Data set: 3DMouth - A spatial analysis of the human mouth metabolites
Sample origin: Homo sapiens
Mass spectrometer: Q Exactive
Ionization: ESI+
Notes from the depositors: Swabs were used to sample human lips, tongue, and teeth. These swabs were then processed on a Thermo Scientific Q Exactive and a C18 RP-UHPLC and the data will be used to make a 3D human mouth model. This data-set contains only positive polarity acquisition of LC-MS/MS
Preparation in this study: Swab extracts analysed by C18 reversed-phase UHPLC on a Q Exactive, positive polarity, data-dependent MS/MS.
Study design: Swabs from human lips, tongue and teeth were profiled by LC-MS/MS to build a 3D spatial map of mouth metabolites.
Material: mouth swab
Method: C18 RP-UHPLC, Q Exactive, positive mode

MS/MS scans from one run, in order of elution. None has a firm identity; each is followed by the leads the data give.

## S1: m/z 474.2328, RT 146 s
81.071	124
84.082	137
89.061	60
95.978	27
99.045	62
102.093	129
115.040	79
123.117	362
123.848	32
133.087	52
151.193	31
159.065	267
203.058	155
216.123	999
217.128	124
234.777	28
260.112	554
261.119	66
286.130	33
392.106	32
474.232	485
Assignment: Low-mass fragments fit 133.087 C6H13O3+, 123.117 C9H15+, 115.040 C5H7O3+, 99.045 C5H7O2+, 89.061 C4H9O2+.

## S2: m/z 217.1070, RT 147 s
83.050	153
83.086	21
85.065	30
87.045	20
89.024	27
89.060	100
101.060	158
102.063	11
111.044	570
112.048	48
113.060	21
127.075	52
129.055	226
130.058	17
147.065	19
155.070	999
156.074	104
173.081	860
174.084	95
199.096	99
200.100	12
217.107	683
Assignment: Ion formula probably C10H17O5+. This scan alone may not settle the call.
Peak assignments: 83.050 C5H7O+; 89.060 C4H9O2+; 101.060 C5H9O2+; 111.044 C6H7O2+; 127.075 C7H11O2+; 129.055 C6H9O3+; 173.081 C8H13O4+; 217.107 C10H17O5+ (precursor)

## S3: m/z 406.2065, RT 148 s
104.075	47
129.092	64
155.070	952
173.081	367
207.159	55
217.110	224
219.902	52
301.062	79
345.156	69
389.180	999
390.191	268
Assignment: Ion formula C18H32NO9+; adduct and structure open. Class: Carboxylic acids and derivatives.
Peak assignments: 129.092 C7H13O2+; 173.081 C8H13O4+; 207.159 C10H23O4+; 345.156 C16H25O8+; 390.191 C18H30O9+•

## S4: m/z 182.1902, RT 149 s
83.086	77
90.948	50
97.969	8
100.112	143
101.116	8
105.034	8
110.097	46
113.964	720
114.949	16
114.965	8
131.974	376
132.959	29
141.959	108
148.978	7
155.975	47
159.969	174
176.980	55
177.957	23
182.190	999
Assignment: Ion formula C12H24N+; adduct and structure open. Some main peaks are unassigned, so the spectrum may be mixed.

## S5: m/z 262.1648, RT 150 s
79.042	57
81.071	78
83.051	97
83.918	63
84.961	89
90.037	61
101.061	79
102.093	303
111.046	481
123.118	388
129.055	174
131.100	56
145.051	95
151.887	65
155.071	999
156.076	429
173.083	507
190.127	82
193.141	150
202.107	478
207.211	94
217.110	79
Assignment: Ion formula probably C12H24NO5+. This scan alone may not settle the call. Some main peaks are unassigned, so the spectrum may be mixed.

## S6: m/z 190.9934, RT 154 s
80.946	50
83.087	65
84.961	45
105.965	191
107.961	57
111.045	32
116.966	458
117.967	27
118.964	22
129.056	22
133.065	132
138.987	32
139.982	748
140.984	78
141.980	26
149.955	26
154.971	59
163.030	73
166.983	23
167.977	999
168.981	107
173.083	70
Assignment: Reads as inorganic or metal-containing ion.

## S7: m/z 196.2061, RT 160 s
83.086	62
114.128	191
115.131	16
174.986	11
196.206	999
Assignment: [M+H]+ of C13H25N, probably N,N-Dicyclohexylmethylamine, CN(C1CCCCC1)C1CCCCC1. Class: Organonitrogen compounds.
Peak assignments: 83.086 C6H11+ (*C1CCCCC1); 114.128 C7H16N+ (*N(C)C1CCCCC1); 196.206 C13H26N+ (precursor)
Candidates for C13H25N [M+H]+, with the chance of each: N,N-Dicyclohexylmethylamine, CN(C1CCCCC1)C1CCCCC1 0.88; N-hept-6-enylcyclohexanamine, C=CCCCCCNC1CCCCC1 0.05; something else 0.07

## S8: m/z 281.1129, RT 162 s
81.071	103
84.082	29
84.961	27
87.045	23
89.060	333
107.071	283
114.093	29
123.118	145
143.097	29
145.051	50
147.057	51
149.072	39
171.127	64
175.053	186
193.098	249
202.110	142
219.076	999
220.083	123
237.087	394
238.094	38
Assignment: Low-mass fragments fit 107.071 C4H11O3+, 89.060 C4H9O2+.

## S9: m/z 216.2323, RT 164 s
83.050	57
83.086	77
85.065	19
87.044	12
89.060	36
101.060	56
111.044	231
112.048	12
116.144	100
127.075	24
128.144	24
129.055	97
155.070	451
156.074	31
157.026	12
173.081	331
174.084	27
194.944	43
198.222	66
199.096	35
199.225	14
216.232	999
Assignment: Precursor loses H2O to 198.222. Low-mass fragments fit 128.144 C8H18N+, 116.144 C7H18N+.

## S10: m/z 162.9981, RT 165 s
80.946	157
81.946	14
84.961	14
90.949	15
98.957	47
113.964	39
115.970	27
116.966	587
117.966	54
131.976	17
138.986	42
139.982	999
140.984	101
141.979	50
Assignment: Reads as inorganic or metal-containing ion.

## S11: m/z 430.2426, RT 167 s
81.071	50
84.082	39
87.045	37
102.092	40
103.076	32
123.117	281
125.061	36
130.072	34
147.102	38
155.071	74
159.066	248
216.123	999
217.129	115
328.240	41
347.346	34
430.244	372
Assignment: Ion formula C21H36NO8+; adduct and structure open.

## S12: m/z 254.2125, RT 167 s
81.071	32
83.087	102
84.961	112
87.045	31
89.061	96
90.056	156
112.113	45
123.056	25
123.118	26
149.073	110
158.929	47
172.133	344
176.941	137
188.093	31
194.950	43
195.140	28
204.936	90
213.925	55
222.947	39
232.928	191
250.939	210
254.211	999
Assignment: Ion formula probably C15H28NO2+.

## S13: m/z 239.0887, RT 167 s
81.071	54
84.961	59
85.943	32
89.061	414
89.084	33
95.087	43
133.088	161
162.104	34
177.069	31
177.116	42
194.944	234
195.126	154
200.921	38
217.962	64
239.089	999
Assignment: Ion formula C10H16NaO5+; adduct and structure open. This ion alone may not settle the call.

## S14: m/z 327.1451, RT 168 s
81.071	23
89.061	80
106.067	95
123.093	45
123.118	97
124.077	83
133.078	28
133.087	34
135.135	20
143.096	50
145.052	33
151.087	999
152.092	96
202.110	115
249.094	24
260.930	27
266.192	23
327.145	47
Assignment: Ion formula probably C16H23O7+. This ion alone may not settle the call. Some main peaks are unassigned, so the spectrum may be mixed.

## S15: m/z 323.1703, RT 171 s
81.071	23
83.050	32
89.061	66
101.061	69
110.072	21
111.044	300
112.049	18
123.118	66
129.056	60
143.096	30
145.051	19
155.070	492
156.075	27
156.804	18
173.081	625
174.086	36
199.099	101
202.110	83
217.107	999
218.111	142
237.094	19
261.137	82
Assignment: Ion formula C14H27O8+; adduct and structure open. Class: Fatty Acyls.
Peak assignments: 89.061 C4H9O2+; 101.061 C5H9O2+; 111.044 C6H7O2+; 123.118 C9H15+; 129.056 C6H9O3+; 173.081 C8H13O4+

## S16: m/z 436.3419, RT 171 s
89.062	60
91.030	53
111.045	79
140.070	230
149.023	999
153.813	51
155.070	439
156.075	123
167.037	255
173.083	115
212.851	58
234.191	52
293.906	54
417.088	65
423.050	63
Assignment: C26H46NO4+; most likely C26H42O4 as [M+NH4]+. No structure assigned. Class: Benzene and substituted derivatives. This scan alone may not settle the call.
Peak assignments: 111.045 C6H7O2+; 149.023 C8H5O3+
Candidates for C26H42O4 [M+NH4]+, with the chance of each: Dinonyl phthalate, CCCCCCCCCOC(=O)c1ccccc1C(=O)OCCCCCCCCC 0.07; dinonan-2-yl benzene-1,3-dicarboxylate, CCCCCCCC(C)OC(=O)c1cccc(C(=O)OC(C)CCCCCCC)c1 0.03; something else 0.90

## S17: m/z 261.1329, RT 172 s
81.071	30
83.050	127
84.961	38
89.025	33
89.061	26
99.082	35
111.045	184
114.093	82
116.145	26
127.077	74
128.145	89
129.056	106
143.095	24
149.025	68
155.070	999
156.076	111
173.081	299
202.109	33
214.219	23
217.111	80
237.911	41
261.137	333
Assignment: Probably not a sample metabolite as such: magnesium adduct ion, MgC12H19N3O2+.

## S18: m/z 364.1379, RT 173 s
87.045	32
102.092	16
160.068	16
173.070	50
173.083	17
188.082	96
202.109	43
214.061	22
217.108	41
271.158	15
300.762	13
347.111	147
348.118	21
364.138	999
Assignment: Precursor loses NH3 to 347.111. Low-mass fragments fit 102.092 C5H12NO+, 87.045 C4H7O2+.

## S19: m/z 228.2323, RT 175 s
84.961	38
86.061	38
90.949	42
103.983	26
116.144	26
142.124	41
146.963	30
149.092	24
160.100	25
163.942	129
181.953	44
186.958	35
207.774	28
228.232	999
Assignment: Ion formula C14H30NO+; adduct and structure open. This scan alone may not settle the call.

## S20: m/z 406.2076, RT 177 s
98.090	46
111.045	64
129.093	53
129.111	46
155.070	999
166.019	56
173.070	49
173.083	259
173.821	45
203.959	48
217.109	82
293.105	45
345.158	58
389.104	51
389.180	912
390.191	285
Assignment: Precursor loses NH3 to 389.180.

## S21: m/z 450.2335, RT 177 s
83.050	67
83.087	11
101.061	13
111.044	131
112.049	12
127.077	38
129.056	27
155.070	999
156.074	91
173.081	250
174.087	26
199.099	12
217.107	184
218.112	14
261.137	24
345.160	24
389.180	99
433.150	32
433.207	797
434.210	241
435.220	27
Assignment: Ion formula probably C20H36NO10+. This ion alone may not settle the call.
Peak assignments: 83.050 C5H7O+; 111.044 C6H7O2+; 173.081 C8H13O4+

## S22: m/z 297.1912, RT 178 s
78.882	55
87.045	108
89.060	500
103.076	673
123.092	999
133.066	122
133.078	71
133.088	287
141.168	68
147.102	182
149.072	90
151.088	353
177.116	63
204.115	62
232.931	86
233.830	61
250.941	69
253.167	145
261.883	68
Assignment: Ion formula probably C13H29O7+. This scan alone may not settle the call. Some main peaks are unassigned, so the spectrum may be mixed.
